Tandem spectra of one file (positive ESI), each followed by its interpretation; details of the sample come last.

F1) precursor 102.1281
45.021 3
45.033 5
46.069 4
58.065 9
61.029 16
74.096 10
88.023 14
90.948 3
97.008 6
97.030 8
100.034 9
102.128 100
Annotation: Precursor loses C2H4 to 74.096. Low-mass fragments fit 74.096 C4H12N+, 58.065 C3H8N+. Elutes at 10.2 min.

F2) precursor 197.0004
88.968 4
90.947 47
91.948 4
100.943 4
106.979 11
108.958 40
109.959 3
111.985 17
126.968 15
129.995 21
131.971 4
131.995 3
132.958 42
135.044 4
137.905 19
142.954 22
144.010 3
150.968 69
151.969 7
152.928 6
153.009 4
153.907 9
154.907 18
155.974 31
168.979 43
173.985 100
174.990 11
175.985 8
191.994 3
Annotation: Reads as inorganic or metal-containing ion. (p = 0.80). Elutes at 10.2 min.

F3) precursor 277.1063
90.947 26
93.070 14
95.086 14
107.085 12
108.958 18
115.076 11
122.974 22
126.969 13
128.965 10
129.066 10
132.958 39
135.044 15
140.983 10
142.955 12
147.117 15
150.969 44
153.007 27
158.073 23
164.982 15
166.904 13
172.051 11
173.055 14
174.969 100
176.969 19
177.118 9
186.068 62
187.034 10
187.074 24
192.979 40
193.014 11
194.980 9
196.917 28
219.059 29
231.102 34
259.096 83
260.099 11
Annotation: Likely formula C15H16O5 ([M+H]+, ion C15H17O5+). Much of the strong signal is not assigned to this ion. Elutes at 10.2 min.

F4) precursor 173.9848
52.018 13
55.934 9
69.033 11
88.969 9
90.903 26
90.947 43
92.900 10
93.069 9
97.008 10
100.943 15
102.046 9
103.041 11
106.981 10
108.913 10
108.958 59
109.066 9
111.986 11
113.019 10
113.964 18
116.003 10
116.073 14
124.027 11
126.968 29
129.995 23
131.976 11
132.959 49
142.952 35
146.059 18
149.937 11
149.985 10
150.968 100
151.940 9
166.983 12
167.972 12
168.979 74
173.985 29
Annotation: Reads as inorganic or metal-containing ion. (p = 0.80). Elutes at 10.1 min.

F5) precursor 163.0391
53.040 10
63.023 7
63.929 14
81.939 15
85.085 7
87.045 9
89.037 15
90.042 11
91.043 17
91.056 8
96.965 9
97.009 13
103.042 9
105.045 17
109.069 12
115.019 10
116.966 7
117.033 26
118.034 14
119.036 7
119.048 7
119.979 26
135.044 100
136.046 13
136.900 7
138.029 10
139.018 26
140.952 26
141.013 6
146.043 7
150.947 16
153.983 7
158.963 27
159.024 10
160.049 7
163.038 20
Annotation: Precursor loses CO to 135.044, CH2O2 to 117.033. Low-mass fragments fit 105.045 C6H5N2+, 87.045 C4H7O2+, 63.023 C5H3+. Elutes at 10.2 min.

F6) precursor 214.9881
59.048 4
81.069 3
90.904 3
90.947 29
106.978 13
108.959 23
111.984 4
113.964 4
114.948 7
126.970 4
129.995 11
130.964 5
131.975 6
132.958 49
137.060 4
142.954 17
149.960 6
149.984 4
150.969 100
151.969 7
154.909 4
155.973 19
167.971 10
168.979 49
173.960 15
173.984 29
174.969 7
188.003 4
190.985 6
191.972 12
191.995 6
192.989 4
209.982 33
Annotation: Reads as inorganic or metal-containing ion. (p = 0.80). Elutes at 10.2 min.

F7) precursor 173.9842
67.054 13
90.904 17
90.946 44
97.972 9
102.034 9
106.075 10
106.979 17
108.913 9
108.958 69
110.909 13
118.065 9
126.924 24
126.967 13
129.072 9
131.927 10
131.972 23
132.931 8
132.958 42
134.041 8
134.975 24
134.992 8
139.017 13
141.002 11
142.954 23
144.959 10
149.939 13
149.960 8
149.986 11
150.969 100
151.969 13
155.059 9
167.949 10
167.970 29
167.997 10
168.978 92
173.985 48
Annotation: Reads as inorganic or metal-containing ion. (p = 0.80). Elutes at 10.2 min.

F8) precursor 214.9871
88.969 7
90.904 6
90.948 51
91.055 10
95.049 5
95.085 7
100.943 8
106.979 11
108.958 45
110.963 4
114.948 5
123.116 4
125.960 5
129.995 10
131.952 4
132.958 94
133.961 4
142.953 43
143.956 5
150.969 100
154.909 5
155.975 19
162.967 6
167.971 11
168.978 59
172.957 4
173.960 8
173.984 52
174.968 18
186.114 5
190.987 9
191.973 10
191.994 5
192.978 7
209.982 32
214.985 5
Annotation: Reads as inorganic or metal-containing ion. (p = 0.80). Elutes at 10.3 min.

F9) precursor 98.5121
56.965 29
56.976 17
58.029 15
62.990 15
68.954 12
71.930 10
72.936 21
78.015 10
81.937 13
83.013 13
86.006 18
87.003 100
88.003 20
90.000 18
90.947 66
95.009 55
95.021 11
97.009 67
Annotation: No annotation. Elutes at 10.3 min.

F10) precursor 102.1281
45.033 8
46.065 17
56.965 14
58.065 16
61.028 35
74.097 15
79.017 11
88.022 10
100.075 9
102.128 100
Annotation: Precursor loses C2H4 to 74.097, C4H8 to 46.065. Low-mass fragments fit 74.097 C4H12N+, 58.065 C3H8N+, 46.065 C2H8N+. Elutes at 10.3 min.

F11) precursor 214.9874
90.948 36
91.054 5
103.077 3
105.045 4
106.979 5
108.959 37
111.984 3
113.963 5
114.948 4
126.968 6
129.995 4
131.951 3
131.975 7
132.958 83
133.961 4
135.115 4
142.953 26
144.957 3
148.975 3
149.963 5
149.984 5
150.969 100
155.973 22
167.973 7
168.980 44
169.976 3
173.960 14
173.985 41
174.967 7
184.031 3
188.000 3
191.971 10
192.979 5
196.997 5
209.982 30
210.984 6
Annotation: Reads as inorganic or metal-containing ion. (p = 0.80). Elutes at 10.3 min.

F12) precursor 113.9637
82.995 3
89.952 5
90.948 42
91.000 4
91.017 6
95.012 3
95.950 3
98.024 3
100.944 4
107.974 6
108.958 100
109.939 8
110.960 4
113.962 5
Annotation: Reads as inorganic or metal-containing ion. (p = 0.80). Elutes at 10.1 min.

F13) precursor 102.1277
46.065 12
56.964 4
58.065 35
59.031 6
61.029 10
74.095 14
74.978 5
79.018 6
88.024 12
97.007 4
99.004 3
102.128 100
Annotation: Ion formula probably C6H16N+. This spectrum alone may not be enough to confirm it. Elutes at 10.2 min.

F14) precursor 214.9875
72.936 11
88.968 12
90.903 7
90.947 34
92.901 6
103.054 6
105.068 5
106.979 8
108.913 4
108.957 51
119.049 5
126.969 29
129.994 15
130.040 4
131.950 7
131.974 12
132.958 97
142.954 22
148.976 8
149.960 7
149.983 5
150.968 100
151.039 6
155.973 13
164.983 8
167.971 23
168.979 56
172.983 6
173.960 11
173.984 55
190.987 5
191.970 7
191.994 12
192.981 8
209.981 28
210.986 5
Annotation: Reads as inorganic or metal-containing ion. (p = 0.80). Elutes at 10.2 min.

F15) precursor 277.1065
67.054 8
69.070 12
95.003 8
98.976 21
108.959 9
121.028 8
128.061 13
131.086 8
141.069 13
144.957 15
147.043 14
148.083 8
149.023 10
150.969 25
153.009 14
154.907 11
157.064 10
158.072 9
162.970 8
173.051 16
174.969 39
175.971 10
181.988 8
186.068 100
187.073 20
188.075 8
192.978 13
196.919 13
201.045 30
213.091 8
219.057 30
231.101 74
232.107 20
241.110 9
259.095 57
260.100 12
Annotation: Composition C15H17O5+; not identified further. Elutes at 10.2 min.

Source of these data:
Organism or sample type: Stereospermum acuminatissimum
Study design: Dereplication of iridoid-type compounds in an extract of Stereospermum acuminatissimum using GNPS molecular networking.
Project: extraction of irridoids from stereospermum genus.
MassIVE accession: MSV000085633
